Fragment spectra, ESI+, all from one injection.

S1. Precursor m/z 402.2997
mass 67.0546, h 21, ann C5H7+ | mass 74.0604, h 70, ann C3H8NO+ | mass 81.0701, h 33, ann C6H9+ | mass 92.0707, h 100, ann C3H10NO2+ | mass 93.0700, h 26, ann C7H9+ | mass 95.0857, h 34, ann C7H11+ | mass 105.0702, h 19, ann C8H9+ | mass 107.0858, h 24, ann C8H11+ | mass 109.1014, h 22, ann C8H13+ | mass 119.0860, h 21, ann C9H11+ | mass 121.1016, h 25, ann C9H13+ | mass 131.0861, h 20, ann C10H11+ | mass 133.1018, h 20, ann C10H13+ | mass 165.0913, h 73, ann C10H13O2+
Result: Tentatively the lipid FA 22:6 amide of serinol (C25H39NO3, [M+H]+). (p = 0.70). Eluted at 318 s.

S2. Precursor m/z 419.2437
mass 67.0546, h 22, ann C5H7+ | mass 69.0703, h 21, ann C5H9+ | mass 81.0701, h 48, ann C6H9+ | mass 83.0858, h 25, ann C6H11+ | mass 93.0701, h 24, ann C7H9+ | mass 95.0857, h 60, ann C7H11+ | mass 97.1014, h 27, ann C7H13+ | mass 107.0858, h 29, ann C8H11+ | mass 109.1016, h 41, ann C8H13+ | mass 119.0860, h 21, ann C9H11+ | mass 121.1016, h 25, ann C9H13+ | mass 123.1173, h 20, ann C9H15+ | mass 151.0758, h 22, ann C9H11O2+ | mass 197.0818, h 100, ann C10H13O4+
Result: Best ion formula, uncertain: C24H35O6+. (p = 0.61). Eluted at 320 s.

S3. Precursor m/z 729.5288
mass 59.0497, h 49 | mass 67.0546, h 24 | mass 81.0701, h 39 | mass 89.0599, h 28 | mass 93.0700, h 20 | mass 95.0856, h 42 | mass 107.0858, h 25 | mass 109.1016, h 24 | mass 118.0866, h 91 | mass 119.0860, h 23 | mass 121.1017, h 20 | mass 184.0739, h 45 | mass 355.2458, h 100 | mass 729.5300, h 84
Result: Fragments with one fitting formula: 121.1017 C9H13+, 119.0860 C9H11+, 118.0866 C5H12NO2+, 109.1016 C8H13+, 107.0858 C8H11+, 95.0856 C7H11+, 93.0700 C7H9+, 89.0599 C4H9O2+, 81.0701 C6H9+, 67.0546 C5H7+, 59.0497 C3H7O+. Possible markers: 89.0599 (polyethylene glycol unit). Eluted at 331 s.

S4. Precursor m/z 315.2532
mass 67.0546, h 34, ann C5H7+ | mass 69.0703, h 38, ann C5H9+ | mass 81.0701, h 65, ann C6H9+ | mass 93.0700, h 23, ann C7H9+ | mass 95.0857, h 82, ann C7H11+ | mass 107.0857, h 27, ann C8H11+ | mass 109.1015, h 45, ann C8H13+ | mass 121.1016, h 29, ann C9H13+ | mass 123.1171, h 23, ann C9H15+ | mass 135.1174, h 25, ann C10H15+ | mass 187.1124, h 100 | mass 269.1906, h 28 | mass 271.2060, h 25 | mass 279.2322, h 47, ann C18H31O2+
Result: C18H35O4+; most likely C18H34O4 as [M+H]+. No structure assigned. Class: Fatty Acyls. (p = 0.78). Eluted at 346 s.

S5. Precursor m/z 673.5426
mass 57.0341, h 17, ann C3H5O+ | mass 59.0497, h 88, ann C3H7O+ | mass 81.0702, h 23, ann C6H9+ | mass 83.0858, h 18, ann C6H11+ | mass 95.0857, h 23, ann C7H11+ | mass 97.1014, h 17, ann C7H13+ | mass 109.1016, h 16, ann C8H13+ | mass 135.1175, h 18, ann C10H15+ | mass 149.1330, h 18, ann C11H17+ | mass 161.1328, h 17, ann C12H17+ | mass 175.1487, h 17, ann C13H19+ | mass 339.2688, h 17, ann C24H35O+ | mass 357.2795, h 100, ann C24H37O2+ | mass 358.2828, h 26
Result: Best ion formula, uncertain: C42H73O6+. (p = 0.84). Eluted at 380 s.

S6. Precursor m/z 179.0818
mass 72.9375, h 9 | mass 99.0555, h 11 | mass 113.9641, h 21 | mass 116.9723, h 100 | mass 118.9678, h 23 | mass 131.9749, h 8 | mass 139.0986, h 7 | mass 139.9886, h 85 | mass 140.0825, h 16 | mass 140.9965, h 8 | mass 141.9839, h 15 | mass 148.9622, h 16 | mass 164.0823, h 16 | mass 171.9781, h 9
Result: Fragments with one fitting formula: 99.0555 C4H7N2O+. Eluted at 381 s.

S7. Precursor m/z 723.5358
mass 57.0341, h 21, ann C3H5O+ | mass 59.0497, h 100, ann C3H7O+ | mass 60.0531, h 3 | mass 81.0702, h 6, ann C6H9+ | mass 87.0444, h 13, ann C4H7O2+ | mass 89.0599, h 6 | mass 97.0653, h 3 | mass 99.0807, h 7, ann C6H11O+ | mass 115.0758, h 15, ann C6H11O2+ | mass 117.0914, h 20, ann C6H13O2+ | mass 175.1333, h 12, ann C9H19O3+ | mass 292.3006, h 6
Result: Best ion formula, uncertain: C40H76NaO9+. This ion alone may not settle the call. (p = 0.68). Eluted at 383 s.

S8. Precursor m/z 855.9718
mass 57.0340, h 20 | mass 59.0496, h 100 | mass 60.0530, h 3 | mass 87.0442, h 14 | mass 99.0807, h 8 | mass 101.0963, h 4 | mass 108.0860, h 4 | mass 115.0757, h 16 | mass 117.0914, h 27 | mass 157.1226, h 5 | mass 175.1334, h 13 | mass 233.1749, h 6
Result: Fragments with one fitting formula: 157.1226 C9H17O2+, 117.0914 C6H13O2+, 115.0757 C6H11O2+, 99.0807 C6H11O+, 87.0442 C4H7O2+, 59.0496 C3H7O+, 57.0340 C3H5O+. Eluted at 402 s.

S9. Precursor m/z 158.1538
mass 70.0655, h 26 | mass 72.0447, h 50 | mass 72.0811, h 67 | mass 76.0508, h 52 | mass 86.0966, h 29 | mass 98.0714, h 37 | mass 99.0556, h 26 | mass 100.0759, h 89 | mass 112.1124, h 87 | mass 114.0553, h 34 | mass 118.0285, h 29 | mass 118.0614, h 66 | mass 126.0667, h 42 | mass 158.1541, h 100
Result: Best ion formula, uncertain: C9H20NO+. Eluted at 402 s.

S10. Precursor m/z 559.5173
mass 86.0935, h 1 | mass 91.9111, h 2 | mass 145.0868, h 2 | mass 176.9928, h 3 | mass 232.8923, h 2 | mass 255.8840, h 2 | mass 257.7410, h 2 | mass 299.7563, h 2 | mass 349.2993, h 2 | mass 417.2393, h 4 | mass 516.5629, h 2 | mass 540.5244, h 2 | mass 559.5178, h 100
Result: Ion formula C34H68N2NaO2+; adduct and structure open. This ion alone may not settle the call. Eluted at 458 s.

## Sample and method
Organism: Mus musculus
Mass spectrometer: Q-Exactive
Material: feces
Study: assorted dataset
Tags: hypoxia atherosclerosis sleep apnea
